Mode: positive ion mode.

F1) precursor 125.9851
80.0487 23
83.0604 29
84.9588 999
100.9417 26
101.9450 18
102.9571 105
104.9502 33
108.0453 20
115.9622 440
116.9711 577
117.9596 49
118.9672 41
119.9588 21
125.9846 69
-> Reads as inorganic or metal-containing ion. (p = 0.80). Observed at 13.4 min.

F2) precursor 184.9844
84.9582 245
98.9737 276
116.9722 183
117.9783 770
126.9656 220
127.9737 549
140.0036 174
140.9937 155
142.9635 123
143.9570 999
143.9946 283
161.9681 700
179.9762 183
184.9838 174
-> Reads as inorganic or metal-containing ion. (p = 0.80). Observed at 13.4 min.

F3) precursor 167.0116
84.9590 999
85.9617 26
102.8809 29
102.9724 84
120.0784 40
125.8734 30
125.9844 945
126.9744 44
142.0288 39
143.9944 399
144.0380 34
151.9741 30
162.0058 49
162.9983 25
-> Reads as inorganic or metal-containing ion. (p = 0.80). Observed at 13.4 min.

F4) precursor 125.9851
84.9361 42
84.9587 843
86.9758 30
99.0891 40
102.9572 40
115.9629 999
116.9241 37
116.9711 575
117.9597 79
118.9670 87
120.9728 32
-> Reads as inorganic or metal-containing ion. (p = 0.80). Observed at 13.4 min.

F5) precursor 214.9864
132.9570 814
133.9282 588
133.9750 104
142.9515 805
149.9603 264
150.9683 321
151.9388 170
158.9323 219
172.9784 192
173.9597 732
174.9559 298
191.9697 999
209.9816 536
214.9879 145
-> Reads as inorganic or metal-containing ion. (p = 0.80). Observed at 13.4 min.

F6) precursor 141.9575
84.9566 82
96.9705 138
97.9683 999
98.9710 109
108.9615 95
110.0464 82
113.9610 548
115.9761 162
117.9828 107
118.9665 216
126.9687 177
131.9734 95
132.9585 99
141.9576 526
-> Reads as inorganic or metal-containing ion. (p = 0.80). Observed at 13.4 min.

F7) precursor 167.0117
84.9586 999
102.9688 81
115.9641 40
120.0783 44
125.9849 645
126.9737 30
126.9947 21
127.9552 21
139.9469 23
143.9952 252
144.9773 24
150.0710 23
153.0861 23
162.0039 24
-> Reads as inorganic or metal-containing ion. (p = 0.80). Observed at 13.4 min.

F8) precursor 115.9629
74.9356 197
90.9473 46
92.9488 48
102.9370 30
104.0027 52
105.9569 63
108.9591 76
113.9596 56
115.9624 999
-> Reads as inorganic or metal-containing ion. A better scan would help confirm this. (p = 0.63). Observed at 13.4 min.

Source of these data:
Species: Mus musculus
MS platform: Bruker impact HD (Q-TOF)
Study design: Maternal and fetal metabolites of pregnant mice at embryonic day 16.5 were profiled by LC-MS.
Sample: time: embryonic day 16.5
Dataset: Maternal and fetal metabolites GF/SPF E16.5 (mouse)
Tags: Fetomaternal, Germ-Free, Pregnancy, Microbiome
